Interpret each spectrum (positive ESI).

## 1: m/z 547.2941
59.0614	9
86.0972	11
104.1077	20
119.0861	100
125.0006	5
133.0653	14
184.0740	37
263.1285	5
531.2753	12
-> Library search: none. No formula scored well. Fragments with one fitting formula: 119.0861 C9H11+, 104.1077 C5H14NO+, 86.0972 C5H12N+, 59.0614 C2H7N2+. Possible markers: 104.1077 (choline). tR 3.8 min.

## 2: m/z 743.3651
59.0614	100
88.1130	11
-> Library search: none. No formula scored well. Fragments with one fitting formula: 88.1130 C5H14N+, 59.0614 C2H7N2+. tR 5.4 min.

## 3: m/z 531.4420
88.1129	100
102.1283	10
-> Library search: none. No formula scored well. Fragments with one fitting formula: 102.1283 C6H16N+, 88.1129 C5H14N+. tR 8.2 min.

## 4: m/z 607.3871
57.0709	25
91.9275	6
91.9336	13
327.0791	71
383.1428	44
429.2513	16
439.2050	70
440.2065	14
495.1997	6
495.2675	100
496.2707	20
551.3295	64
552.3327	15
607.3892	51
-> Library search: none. No formula scored well. Precursor loses C4H8 to 551.3295. Fragments with one fitting formula: 57.0709 C4H9+. tR 12.4 min.

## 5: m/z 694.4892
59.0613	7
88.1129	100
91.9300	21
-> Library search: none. No formula scored well. Fragments with one fitting formula: 88.1129 C5H14N+, 59.0613 C2H7N2+. tR 12.4 min.

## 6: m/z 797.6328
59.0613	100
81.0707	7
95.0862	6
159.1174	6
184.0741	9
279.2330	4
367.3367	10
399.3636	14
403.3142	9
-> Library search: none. No formula scored well. Fragments with one fitting formula: 159.1174 C12H15+, 95.0862 C7H11+, 81.0707 C6H9+, 59.0613 C2H7N2+. tR 16.0 min.

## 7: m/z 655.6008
67.0550	12	C5H7+
69.0706	15	C5H9+
81.0707	32	C6H9+
83.0863	16	C6H11+
95.0863	41	C7H11+
105.0707	31	C8H9+
107.0864	20	C8H11+
109.1016	18	C8H13+
121.1016	12	C9H13+
131.0860	15	C10H11+
133.1016	27	C10H13+
145.1016	18	C11H13+
147.1174	18	C11H15+
159.1174	54	C12H15+
161.1335	19	C12H17+
173.1327	16	C13H17+
201.1646	11	C15H21+
213.1644	17	C16H21+
367.3374	100	C27H43+
368.3405	18
399.3618	29	C28H47O+
655.6042	80	precursor
-> C44H79O3+; most likely C44H78O3 as [M+H]+. No structure assigned. tR 17.0 min.

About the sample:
Source: Homo sapiens
MS platform: Q-Exactive
Study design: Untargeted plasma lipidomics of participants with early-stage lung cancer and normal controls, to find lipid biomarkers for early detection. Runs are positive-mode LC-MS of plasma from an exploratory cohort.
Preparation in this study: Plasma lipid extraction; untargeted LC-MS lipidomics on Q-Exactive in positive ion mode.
Clinical group: early-stage lung cancer
Method: positive mode LC-MS, Q-Exactive
Material: plasma
Project: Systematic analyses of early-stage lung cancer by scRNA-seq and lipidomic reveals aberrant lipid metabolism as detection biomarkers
Tags: lung cancer, early detection, lipidomics, plasma
Accession: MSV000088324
